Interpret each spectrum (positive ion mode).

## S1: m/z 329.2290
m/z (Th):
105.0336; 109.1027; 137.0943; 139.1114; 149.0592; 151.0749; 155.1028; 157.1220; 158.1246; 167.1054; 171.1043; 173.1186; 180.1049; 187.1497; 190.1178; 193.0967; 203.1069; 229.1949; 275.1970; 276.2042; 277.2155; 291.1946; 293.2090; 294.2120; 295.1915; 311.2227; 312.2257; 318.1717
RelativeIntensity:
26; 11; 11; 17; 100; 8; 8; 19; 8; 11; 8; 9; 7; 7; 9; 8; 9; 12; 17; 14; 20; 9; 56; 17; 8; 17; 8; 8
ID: Tentative composition C18H33O5+. This scan alone may not settle the call. tR 263 s.
Peaks: 311.2227 C18H31O4+ loss of H2O; 295.1915 C17H27O4+ loss of CH6O; 293.2090 C18H29O3+ loss of 2 H2O; 275.1970 C18H27O2+ loss of 3 H2O; 229.1949 C17H25+; 167.1054 C10H15O2+; 157.1220 C9H17O2+; 151.0749 C9H11O2+; 149.0592 C9H9O2+; 139.1114 C9H15O+; 137.0943 C9H13O+; 105.0336 C7H5O+

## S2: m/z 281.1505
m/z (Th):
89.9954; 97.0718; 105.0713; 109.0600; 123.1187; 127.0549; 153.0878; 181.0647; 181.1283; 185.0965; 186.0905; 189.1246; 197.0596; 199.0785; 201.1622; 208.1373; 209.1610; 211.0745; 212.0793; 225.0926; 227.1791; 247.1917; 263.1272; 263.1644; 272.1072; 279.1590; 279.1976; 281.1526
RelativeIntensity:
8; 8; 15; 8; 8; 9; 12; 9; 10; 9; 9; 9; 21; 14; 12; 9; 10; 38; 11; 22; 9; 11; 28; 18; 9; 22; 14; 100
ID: Tentative composition C19H21O2+. This scan alone may not settle the call. tR 268 s.

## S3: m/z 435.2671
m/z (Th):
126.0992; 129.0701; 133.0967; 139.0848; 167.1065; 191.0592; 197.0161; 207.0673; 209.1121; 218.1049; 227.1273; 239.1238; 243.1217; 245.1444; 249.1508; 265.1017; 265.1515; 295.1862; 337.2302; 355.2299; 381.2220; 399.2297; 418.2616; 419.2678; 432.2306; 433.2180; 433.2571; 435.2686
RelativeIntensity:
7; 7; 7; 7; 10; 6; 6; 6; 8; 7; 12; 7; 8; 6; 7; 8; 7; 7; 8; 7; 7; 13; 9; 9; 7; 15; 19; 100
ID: Tentative composition C23H40NaO6+. Another ion of the same compound would help confirm this. tR 269 s.

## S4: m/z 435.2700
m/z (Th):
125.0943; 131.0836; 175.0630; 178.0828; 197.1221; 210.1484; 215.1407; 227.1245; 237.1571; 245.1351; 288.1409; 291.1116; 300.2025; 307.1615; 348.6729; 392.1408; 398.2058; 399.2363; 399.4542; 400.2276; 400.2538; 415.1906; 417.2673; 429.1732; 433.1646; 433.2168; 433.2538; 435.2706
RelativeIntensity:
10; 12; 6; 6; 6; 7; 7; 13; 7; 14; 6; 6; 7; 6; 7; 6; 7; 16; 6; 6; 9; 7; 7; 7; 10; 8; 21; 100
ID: Tentative composition C23H40NaO6+. Another ion of the same compound would help confirm this. tR 271 s.

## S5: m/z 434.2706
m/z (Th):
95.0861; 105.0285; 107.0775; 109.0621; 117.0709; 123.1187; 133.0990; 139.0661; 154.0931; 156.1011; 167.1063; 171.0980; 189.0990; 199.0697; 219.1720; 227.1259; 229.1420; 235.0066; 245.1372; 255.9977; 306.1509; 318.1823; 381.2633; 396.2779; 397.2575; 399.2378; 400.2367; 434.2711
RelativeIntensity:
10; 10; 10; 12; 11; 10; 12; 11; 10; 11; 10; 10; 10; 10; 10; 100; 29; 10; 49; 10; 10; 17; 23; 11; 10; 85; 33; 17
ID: Tentative composition C21H40NO8+. tR 276 s.
Peaks: 434.2711 C21H40NO8+ (precursor); 399.2378 C21H35O7+ loss of H2O + NH3; 306.1509 C13H24NO7+; 245.1372 C12H21O5+; 229.1420 C12H21O4+; 227.1259 C12H19O4+; 219.1720 C15H23O+; 167.1063 C10H15O2+; 156.1011 C8H14NO2+; 133.0990 C10H13+; 117.0709 C9H9+; 95.0861 C7H11+

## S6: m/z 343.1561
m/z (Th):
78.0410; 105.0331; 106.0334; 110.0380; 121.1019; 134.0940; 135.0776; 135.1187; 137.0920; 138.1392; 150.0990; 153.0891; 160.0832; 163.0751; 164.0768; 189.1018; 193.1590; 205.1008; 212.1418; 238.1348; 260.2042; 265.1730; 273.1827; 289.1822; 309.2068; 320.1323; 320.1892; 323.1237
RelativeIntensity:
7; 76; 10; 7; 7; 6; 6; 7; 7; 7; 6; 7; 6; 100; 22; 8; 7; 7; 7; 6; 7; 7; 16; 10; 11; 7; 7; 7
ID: Likely Di(propylene glycol) dibenzoate, CC(COCC(C)OC(=O)c1ccccc1)OC(=O)c1ccccc1 or a close isomer (C20H22O5, [M+H]+). tR 276 s.
Peaks: 205.1008 C16H13+; 163.0751 C10H11O2+; 153.0891 C9H13O2+; 121.1019 C9H13+; 105.0331 C7H5O+
Possible structures for C20H22O5 [M+H]+ (probability): Di(propylene glycol) dibenzoate, CC(COCC(C)OC(=O)c1ccccc1)OC(=O)c1ccccc1: 35%; 2-(2-benzoyloxypropoxy)propyl benzoate, CC(COC(=O)c1ccccc1)OCC(C)OC(=O)c1ccccc1: 22%; 3-(3-benzoyloxypropoxy)propyl benzoate, O=C(OCCCOCCCOC(=O)c1ccccc1)c1ccccc1: 11%; 3-(2-benzoyloxypropoxy)propyl benzoate, CC(COCCCOC(=O)c1ccccc1)OC(=O)c1ccccc1: 3%; something else: 29%

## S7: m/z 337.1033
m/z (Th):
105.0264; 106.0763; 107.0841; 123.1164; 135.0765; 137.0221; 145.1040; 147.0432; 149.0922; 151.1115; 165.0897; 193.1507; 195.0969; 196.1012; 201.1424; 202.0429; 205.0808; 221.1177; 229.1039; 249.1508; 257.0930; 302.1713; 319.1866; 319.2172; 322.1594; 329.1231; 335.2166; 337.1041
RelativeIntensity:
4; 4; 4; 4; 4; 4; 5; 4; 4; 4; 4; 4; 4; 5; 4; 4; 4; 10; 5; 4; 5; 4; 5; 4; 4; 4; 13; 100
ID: Tentative composition C18H18NaO5+. Another ion of the same compound would help confirm this. tR 284 s.

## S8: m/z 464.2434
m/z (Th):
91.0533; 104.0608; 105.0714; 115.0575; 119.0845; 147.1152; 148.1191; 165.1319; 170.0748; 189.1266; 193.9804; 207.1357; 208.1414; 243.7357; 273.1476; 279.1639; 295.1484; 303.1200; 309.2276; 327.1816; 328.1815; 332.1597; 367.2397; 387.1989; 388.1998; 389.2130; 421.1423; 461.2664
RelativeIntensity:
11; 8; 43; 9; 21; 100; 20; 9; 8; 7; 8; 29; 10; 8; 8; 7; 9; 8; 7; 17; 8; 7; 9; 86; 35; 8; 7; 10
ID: Tentative composition C28H34NO5+. tR 292 s.
Peaks: 389.2130 C26H29O3+ loss of C2H5NO2; 303.1200 C17H19O5+; 273.1476 C17H21O3+; 207.1357 C13H19O2+; 189.1266 C13H17O+; 147.1152 C11H15+; 119.0845 C9H11+; 91.0533 C7H7+
Possible structures for C28H33NO5 [M+H]+ (probability): COc1cc2c(cc1OC)CN(Cc1cc(=O)c(OCc3c(C)c(C)cc(C)c3C)co1)CC2: 38%; something else: 62%

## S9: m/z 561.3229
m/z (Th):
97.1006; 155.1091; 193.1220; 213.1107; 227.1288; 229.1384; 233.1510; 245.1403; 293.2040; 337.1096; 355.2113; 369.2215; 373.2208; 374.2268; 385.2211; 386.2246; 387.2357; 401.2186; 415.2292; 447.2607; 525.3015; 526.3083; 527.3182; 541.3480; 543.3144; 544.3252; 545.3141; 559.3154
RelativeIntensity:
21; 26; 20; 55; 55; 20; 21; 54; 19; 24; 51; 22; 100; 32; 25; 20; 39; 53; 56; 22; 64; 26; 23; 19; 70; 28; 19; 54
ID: Tentative composition C28H49O11+. tR 296 s.
Peaks: 543.3144 C28H47O10+ loss of H2O; 525.3015 C28H45O9+ loss of 2 H2O; 447.2607 C22H39O9+; 415.2292 C21H35O8+; 401.2186 C20H33O8+; 387.2357 C20H35O7+; 385.2211 C20H33O7+; 373.2208 C19H33O7+; 369.2215 C20H33O6+; 355.2113 C19H31O6+; 337.1096 C13H21O10+; 233.1510 C15H21O2+; 227.1288 C12H19O4+; 213.1107 C11H17O4+; 193.1220 C12H17O2+; 97.1006 C7H13+

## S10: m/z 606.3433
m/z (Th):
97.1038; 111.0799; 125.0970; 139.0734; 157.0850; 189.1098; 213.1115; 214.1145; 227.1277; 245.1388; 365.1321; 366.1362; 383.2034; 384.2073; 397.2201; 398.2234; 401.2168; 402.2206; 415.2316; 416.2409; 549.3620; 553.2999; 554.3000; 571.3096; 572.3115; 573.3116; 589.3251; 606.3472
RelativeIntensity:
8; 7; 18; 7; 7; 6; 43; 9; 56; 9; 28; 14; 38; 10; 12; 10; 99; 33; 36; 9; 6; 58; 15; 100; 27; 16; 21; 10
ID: Tentative composition C29H52NO12+. tR 300 s.
Peaks: 606.3472 C29H52NO12+ (precursor); 589.3251 C29H49O12+ loss of NH3; 571.3096 C29H47O11+ loss of H2O + NH3; 553.2999 C29H45O10+ loss of 2 H2O + NH3; 415.2316 C21H35O8+; 401.2168 C20H33O8+; 397.2201 C21H33O7+; 383.2034 C20H31O7+; 245.1388 C12H21O5+; 227.1277 C12H19O4+; 213.1115 C11H17O4+; 189.1098 C9H17O4+; 157.0850 C8H13O3+; 139.0734 C8H11O2+; 125.0970 C8H13O+; 111.0799 C7H11O+

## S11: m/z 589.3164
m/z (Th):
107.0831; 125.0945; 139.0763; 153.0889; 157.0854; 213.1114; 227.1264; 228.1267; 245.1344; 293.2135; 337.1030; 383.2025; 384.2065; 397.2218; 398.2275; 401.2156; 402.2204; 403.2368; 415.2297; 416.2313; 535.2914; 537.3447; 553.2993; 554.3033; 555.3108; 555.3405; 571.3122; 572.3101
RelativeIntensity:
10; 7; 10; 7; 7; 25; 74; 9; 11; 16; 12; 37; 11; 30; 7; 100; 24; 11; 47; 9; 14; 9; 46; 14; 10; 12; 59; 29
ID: Tentative composition C29H49O12+. tR 301 s.
Peaks: 571.3122 C29H47O11+ loss of H2O; 553.2993 C29H45O10+ loss of 2 H2O; 535.2914 C29H43O9+ loss of 3 H2O; 415.2297 C21H35O8+; 401.2156 C20H33O8+; 397.2218 C21H33O7+; 383.2025 C20H31O7+; 245.1344 C12H21O5+; 227.1264 C12H19O4+; 213.1114 C11H17O4+; 157.0854 C8H13O3+; 153.0889 C9H13O2+; 139.0763 C8H11O2+; 125.0945 C8H13O+; 107.0831 C8H11+

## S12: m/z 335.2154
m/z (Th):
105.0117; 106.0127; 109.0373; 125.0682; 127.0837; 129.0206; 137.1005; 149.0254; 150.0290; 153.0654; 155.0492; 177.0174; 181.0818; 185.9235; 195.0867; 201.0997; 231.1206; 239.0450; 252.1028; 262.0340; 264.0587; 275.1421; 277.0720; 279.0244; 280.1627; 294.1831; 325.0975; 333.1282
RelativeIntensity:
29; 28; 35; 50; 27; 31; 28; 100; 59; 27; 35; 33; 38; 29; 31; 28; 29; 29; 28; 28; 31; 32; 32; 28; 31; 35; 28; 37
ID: Tentative composition C18H32NaO4+. Another ion of the same compound would help confirm this. tR 314 s.

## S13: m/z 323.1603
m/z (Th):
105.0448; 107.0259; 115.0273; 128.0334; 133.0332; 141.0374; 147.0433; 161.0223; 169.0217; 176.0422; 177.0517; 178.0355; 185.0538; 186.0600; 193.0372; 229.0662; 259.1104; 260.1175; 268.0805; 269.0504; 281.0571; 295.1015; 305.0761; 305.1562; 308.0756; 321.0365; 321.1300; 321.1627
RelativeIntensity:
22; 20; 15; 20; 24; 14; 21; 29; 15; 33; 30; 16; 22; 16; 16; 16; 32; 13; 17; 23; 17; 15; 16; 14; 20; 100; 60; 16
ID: Tentative composition C21H23O3+. This scan alone may not settle the call. tR 314 s.

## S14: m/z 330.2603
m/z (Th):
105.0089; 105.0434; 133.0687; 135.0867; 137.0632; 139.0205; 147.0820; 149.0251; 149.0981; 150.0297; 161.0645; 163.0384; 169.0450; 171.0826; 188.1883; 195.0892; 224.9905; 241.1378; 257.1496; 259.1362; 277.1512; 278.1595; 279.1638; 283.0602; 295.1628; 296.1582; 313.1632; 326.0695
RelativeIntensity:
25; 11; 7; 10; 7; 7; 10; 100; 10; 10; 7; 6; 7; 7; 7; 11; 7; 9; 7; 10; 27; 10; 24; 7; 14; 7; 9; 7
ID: Tentative composition C18H36NO4+. This scan alone may not settle the call. tR 314 s.

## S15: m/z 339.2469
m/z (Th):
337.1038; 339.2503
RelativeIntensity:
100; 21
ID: Tentative composition C18H36NaO4+. This scan alone may not settle the call. Much of the strong signal is not assigned to this ion. tR 328 s.

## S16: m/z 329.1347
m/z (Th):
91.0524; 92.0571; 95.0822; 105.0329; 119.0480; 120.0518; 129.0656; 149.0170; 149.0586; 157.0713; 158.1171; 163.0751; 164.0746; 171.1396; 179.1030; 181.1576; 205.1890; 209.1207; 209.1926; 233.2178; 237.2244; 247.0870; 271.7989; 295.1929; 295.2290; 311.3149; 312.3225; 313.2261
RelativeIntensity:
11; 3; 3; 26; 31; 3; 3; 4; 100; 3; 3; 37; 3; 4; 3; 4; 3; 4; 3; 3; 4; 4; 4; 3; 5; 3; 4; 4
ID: Tentative composition C19H21O5+. This scan alone may not settle the call. tR 342 s.
Peaks: 163.0751 C10H11O2+; 149.0586 C9H9O2+; 119.0480 C8H7O+; 105.0329 C7H5O+; 91.0524 C7H7+

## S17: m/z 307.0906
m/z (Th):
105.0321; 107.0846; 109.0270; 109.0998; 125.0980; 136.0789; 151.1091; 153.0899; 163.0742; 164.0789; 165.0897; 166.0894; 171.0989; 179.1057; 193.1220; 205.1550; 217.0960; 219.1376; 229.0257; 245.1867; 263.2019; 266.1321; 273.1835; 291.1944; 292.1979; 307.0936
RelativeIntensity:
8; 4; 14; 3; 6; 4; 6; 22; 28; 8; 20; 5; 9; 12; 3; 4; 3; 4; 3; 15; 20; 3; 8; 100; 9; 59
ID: Tentative composition C17H16NaO4+. tR 347 s.

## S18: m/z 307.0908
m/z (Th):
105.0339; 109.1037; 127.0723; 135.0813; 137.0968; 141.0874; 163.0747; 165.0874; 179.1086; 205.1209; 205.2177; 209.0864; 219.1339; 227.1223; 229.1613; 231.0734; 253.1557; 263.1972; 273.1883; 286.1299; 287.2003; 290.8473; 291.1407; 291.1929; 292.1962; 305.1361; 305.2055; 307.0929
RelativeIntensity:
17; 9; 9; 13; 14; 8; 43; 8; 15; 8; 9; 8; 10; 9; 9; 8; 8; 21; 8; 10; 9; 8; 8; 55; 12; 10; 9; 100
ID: Tentative composition C17H16NaO4+. This scan alone may not settle the call. tR 348 s.

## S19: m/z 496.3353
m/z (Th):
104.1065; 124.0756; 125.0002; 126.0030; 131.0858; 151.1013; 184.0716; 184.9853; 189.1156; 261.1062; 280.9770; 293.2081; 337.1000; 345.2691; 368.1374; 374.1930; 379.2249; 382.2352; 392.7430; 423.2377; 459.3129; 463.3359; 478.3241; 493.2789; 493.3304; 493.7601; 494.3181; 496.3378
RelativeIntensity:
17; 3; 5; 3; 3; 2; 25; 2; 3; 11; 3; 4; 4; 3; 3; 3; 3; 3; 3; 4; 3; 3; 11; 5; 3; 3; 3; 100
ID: Tentative composition C24H51NO7P+. tR 350 s.
Peaks: 496.3378 C24H51NO7P+ (precursor); 478.3241 C24H49NO6P+ loss of H2O; 382.2352 C17H37NO6P+; 261.1062 C8H22O7P+; 184.9853 C3H6O7P+; 184.0716 C5H15NO4P+; 131.0858 C10H11+; 125.0002 C2H6O4P+; 124.0756 C7H10NO+; 104.1065 C5H14NO+

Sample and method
Organism or sample type: Homo sapiens
Acquired on: maXis
Material: skin swab
Study: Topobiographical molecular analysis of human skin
